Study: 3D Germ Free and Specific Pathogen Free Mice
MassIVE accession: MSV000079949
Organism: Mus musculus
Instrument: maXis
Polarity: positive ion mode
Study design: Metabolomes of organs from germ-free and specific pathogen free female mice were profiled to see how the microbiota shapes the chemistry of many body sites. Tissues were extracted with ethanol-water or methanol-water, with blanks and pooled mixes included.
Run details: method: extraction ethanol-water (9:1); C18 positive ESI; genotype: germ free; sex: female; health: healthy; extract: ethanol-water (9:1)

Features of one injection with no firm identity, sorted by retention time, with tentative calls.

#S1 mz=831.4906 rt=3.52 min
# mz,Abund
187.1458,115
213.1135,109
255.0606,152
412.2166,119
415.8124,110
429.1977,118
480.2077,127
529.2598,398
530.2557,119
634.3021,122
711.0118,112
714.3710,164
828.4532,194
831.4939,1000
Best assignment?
Unknown.

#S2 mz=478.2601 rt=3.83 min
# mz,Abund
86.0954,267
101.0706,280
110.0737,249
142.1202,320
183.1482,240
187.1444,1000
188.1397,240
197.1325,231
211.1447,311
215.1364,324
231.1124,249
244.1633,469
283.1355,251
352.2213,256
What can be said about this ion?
Fragments with one fitting formula: 101.0706 C4H9N2O+, 86.0954 C5H12N+.

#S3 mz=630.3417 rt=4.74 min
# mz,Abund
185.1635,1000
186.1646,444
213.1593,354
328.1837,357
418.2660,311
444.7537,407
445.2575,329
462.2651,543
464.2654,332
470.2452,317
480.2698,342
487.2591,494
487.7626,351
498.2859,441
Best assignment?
No confident match or formula.

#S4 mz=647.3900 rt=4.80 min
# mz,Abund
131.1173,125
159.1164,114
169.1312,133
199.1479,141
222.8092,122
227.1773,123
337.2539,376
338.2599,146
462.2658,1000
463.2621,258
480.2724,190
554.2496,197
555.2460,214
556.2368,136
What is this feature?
Fragments with one fitting formula: 159.1164 C12H15+.

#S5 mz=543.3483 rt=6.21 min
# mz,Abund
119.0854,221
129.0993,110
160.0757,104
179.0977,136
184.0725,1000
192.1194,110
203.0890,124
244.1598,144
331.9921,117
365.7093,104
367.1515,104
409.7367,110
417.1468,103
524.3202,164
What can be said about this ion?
Fragments with one fitting formula: 119.0854 C9H11+.

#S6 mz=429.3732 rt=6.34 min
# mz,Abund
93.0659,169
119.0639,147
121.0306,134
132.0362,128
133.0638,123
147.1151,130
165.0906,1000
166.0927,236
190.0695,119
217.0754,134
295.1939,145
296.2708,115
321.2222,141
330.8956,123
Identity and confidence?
Tentative composition C29H49O2+. Much of the strong signal is not assigned to this ion.

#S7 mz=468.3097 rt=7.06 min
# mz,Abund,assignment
83.0838,117,
86.1059,106,
95.0868,101,
98.9844,233,H4O4P+
115.0875,116,
137.1313,108,
155.0040,162,
198.0549,116,
293.3012,208,
296.2934,260,C19H38NO+
297.2952,117,
327.2896,1000,C20H39O3+
328.2928,401,
435.1995,103,
What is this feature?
Tentative composition C22H47NO7P+. Class: Glycerophospholipids. Estimated probability 0.84.

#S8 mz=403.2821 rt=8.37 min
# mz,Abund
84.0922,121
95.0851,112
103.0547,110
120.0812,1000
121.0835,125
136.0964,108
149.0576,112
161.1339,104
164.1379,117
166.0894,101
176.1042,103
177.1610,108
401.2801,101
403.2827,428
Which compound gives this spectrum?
Fragments with one fitting formula: 136.0964 C5H14NO3+, 120.0812 C8H10N+, 103.0547 C8H7+, 95.0851 C7H11+.

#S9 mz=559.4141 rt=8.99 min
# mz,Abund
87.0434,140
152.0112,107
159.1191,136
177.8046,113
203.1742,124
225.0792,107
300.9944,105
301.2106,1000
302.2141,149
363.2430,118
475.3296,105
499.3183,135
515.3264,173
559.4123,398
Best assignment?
Fragments with one fitting formula: 87.0434 C4H7O2+.
